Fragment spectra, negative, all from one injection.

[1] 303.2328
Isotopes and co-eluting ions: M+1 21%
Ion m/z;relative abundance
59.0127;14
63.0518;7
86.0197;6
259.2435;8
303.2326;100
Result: Likely formula C20H32O2 ([M-H]-, ion C20H31O2-). Eluted at 3.4 min. Energy setting: 40.

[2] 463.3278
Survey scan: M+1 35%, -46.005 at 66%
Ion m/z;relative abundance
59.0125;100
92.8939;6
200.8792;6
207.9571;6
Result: Best ion formula, uncertain: C24H47O8-. Eluted at 3.3 min. Energy setting: 40.

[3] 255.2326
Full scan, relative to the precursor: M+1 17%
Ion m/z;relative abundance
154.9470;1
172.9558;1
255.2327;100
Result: Best ion formula, uncertain: C16H31O2-. Eluted at 3.3 min. Energy setting: 40.

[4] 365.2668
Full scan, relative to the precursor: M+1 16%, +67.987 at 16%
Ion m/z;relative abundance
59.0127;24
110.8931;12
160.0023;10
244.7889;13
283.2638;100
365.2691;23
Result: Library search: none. No confident formula. Eluted at 3.3 min. Energy setting: 40.

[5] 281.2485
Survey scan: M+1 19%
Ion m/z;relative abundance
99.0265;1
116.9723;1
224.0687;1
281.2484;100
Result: Best ion formula, uncertain: C18H33O2-. Eluted at 3.4 min. Energy setting: 40.

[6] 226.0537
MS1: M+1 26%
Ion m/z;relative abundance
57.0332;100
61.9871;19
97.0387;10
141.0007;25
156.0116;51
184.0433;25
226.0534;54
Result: Ion formula C10H12NO3S-; adduct and structure open. A better scan would help confirm this. Eluted at 3.2 min. Energy setting: 40.

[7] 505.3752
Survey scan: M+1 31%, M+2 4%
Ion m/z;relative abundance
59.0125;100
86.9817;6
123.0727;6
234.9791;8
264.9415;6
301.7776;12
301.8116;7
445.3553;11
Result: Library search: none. Formula candidates: C28H49N4O4- (score 0.09, explains 45%). Precursor loses C2H4O2 to 445.3553. Eluted at 3.4 min. Energy setting: 40.

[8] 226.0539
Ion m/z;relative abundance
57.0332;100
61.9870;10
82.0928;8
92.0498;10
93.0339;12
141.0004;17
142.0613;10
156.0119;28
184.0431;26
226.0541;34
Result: Best ion formula, uncertain: C10H12NO3S-. A better scan would help confirm this. Eluted at 3.3 min. Energy setting: 40.

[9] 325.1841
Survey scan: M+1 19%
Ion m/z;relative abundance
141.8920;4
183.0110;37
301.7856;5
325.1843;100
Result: Best ion formula, uncertain: C18H29O3S-. A better scan would help confirm this. Eluted at 3.2 min. Energy setting: 40.

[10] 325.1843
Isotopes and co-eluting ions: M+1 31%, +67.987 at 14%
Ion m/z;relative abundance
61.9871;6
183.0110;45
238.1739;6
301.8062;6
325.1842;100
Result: Ion formula C18H29O3S-; adduct and structure open. A better scan would help confirm this. Eluted at 3.4 min. Energy setting: 40.

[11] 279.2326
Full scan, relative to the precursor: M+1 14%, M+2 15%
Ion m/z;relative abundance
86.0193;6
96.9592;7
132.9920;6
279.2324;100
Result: Best ion formula, uncertain: C18H31O2-. A better scan would help confirm this. Eluted at 3.2 min. Energy setting: 40.

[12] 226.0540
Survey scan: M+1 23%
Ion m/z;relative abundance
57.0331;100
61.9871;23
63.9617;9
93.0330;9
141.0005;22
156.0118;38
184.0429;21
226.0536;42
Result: Ion formula C10H12NO3S-; adduct and structure open. A better scan would help confirm this. Eluted at 3.4 min. Energy setting: 40.

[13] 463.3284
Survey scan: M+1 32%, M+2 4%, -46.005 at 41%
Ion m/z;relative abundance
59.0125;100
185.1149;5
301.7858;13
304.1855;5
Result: Best ion formula, uncertain: C24H47O8-. A better scan would help confirm this. Eluted at 3.4 min. Energy setting: 40.

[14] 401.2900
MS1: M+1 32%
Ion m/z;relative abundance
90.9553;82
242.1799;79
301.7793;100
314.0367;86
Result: Best ion formula, uncertain: C22H41O6-. A better scan would help confirm this. Much of the strong signal is not assigned to this ion. Eluted at 3.3 min. Energy setting: 40.

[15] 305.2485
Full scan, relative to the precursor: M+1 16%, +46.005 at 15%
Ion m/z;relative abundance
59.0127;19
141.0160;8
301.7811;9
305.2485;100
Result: Best ion formula, uncertain: C20H33O2-. Eluted at 3.4 min. Energy setting: 40.

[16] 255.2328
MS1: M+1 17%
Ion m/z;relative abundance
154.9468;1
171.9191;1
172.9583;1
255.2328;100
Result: Best ion formula, uncertain: C16H31O2-. Eluted at 3.3 min. Energy setting: 40.

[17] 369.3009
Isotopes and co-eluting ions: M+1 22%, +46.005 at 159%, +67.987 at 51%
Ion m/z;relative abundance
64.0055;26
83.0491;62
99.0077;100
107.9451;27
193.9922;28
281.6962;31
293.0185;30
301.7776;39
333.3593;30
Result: Best ion formula, uncertain: C22H41O4-. Much of the strong signal is not assigned to this ion. Eluted at 3.4 min. Energy setting: 40.

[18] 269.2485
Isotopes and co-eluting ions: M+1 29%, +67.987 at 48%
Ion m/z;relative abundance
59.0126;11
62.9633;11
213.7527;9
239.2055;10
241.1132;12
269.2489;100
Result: Best ion formula, uncertain: C17H33O2-. Eluted at 3.4 min. Energy setting: 40.

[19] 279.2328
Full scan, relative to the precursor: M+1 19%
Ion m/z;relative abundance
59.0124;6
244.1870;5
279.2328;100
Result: Best ion formula, uncertain: C18H31O2-. A better scan would help confirm this. Eluted at 3.3 min. Energy setting: 40.

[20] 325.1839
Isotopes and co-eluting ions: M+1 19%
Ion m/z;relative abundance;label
61.9872;6;
104.8459;4;
183.0113;42;C8H7O3S-
301.7762;5;
301.8094;6;
325.1841;100;C18H29O3S- precursor
Result: Ion formula C18H29O3S-; adduct and structure open. Class: Benzene and substituted derivatives. A better scan would help confirm this. Eluted at 3.3 min. Energy setting: 40.

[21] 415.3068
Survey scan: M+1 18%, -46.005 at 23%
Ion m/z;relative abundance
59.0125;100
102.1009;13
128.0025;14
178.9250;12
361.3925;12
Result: Best ion formula, uncertain: C23H43O6-. Eluted at 3.3 min. Energy setting: 40.

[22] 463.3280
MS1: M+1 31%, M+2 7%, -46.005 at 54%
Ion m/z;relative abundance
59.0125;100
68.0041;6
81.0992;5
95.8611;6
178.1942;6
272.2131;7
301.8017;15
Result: Best ion formula, uncertain: C24H47O8-. A better scan would help confirm this. Eluted at 3.3 min. Energy setting: 40.

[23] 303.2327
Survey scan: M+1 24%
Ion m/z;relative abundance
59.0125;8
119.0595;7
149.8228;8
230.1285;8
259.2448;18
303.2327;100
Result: Best ion formula, uncertain: C20H31O2-. Eluted at 3.3 min. Energy setting: 40.

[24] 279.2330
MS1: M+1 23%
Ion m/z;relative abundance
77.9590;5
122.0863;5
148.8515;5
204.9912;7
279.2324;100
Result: Best ion formula, uncertain: C18H31O2-. Eluted at 3.4 min. Energy setting: 40.

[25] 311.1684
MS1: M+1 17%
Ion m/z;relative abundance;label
71.0775;4;
99.8974;3;
140.1525;3;
183.0114;37;C8H7O3S-
254.9411;4;
261.7783;4;
292.8924;3;
301.7782;4;
311.1683;100;C17H27O3S- precursor
Result: Best ion formula, uncertain: C17H27O3S-. Eluted at 3.2 min. Energy setting: 40.
Candidates for C17H28O3S [M-H]-, with the chance of each: C11-LAS, CCCCCCC(CCCC)c1ccc(S(=O)(=O)O)cc1 0.22; 4-undecan-3-ylbenzenesulfonic acid, CCCCCCCCC(CC)c1ccc(S(=O)(=O)O)cc1 0.06; 4-undecylbenzenesulfonic acid, CCCCCCCCCCCc1ccc(S(=O)(=O)O)cc1 0.04; something else 0.68

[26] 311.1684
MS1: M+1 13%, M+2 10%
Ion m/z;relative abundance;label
102.0347;4;
183.0116;35;C8H7O3S-
262.1245;4;
301.7921;8;
311.1683;100;C17H27O3S- precursor
Result: Likely formula C17H28O3S ([M-H]-, ion C17H27O3S-). Eluted at 3.3 min. Energy setting: 40.
Candidates for C17H28O3S [M-H]-, with the chance of each: C11-LAS, CCCCCCC(CCCC)c1ccc(S(=O)(=O)O)cc1 0.28; 4-undecan-3-ylbenzenesulfonic acid, CCCCCCCCC(CC)c1ccc(S(=O)(=O)O)cc1 0.09; 4-undecylbenzenesulfonic acid, CCCCCCCCCCCc1ccc(S(=O)(=O)O)cc1 0.04; something else 0.59

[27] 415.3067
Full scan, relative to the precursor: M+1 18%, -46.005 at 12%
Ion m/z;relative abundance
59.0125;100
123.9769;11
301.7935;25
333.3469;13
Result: Best ion formula, uncertain: C23H43O6-. Eluted at 3.2 min. Energy setting: 40.

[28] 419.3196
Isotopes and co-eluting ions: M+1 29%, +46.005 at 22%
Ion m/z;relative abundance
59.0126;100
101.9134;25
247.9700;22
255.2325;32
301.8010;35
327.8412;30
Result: Best ion formula, uncertain: C23H45O6-. What was isolated is the M+2 isotope of that ion. Eluted at 3.4 min. Energy setting: 40.

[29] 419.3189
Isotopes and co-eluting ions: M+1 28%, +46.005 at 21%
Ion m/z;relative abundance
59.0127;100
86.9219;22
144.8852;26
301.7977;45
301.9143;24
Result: Best ion formula, uncertain: C23H45O6-. What was isolated is the M+2 isotope of that ion. Eluted at 3.4 min. Energy setting: 40.

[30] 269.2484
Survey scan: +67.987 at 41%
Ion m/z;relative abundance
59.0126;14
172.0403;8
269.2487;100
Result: Best ion formula, uncertain: C17H33O2-. A better scan would help confirm this. Eluted at 3.3 min. Energy setting: 40.

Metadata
Instrument: Thermo Q Exactive HF hybrid Orbitrap
Run type: blank
Project: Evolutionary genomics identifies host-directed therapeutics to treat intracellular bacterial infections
